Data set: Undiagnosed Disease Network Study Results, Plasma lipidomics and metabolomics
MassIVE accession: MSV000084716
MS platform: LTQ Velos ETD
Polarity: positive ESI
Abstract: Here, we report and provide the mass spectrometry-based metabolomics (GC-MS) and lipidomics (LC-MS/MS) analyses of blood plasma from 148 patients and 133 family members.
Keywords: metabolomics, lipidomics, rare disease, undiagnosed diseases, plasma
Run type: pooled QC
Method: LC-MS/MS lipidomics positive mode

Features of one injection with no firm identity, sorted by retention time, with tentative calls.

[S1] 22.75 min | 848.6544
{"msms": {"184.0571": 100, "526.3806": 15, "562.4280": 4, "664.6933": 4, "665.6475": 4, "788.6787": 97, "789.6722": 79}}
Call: Best ion formula, uncertain: C50H91NO7P+. A better scan would help confirm this.

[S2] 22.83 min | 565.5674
{"msms": {"281.2963": [23, "C18H37N2+"], "282.2801": [99, "C18H36NO+"], "299.3068": [34, "C18H39N2O+"], "309.3276": [23, "C20H41N2+"], "310.3116": [100, "C20H40NO+"], "327.3381": [32, "C20H43N2O+"]}}
Call: Likely N-[2-(hexadecanoylamino)ethyl]octadecanamide, CCCCCCCCCCCCCCCCCC(=O)NCCNC(=O)CCCCCCCCCCCCCCC or a close isomer (C36H72N2O2, [M+H]+).
Possible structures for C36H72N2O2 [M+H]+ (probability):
73% N-[2-(hexadecanoylamino)ethyl]octadecanamide, CCCCCCCCCCCCCCCCCC(=O)NCCNC(=O)CCCCCCCCCCCCCCC
27% other

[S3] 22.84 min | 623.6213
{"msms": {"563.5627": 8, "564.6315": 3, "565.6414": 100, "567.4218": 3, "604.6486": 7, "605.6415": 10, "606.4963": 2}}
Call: Reads as inorganic or metal-containing ion. A better scan would help confirm this.

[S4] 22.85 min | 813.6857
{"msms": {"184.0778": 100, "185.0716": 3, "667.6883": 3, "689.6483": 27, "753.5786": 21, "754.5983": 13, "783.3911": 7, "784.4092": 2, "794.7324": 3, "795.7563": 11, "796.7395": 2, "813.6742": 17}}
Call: Ion formula C47H94N2O6P+; adduct and structure open.

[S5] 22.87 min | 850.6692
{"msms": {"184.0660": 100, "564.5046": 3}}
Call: Tentatively the lipid PC 42:3 (C50H94NO8P, [M+H-H2O]+).

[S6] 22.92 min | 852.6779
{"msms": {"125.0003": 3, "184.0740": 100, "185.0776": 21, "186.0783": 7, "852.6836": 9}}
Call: Probably PC O-42:5, C50H92NO7P, as [M+H]+. The selected precursor is its M+2 isotope peak.

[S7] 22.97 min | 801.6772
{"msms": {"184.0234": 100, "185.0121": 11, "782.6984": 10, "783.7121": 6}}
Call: Best ion formula, uncertain: C46H92N2O6P+. The selected precursor is its M+2 isotope peak.

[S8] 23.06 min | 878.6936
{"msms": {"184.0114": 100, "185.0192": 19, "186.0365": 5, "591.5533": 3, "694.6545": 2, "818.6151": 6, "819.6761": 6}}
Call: Best ion formula, uncertain: C52H95NO7P+. The selected precursor is its M+2 isotope peak.
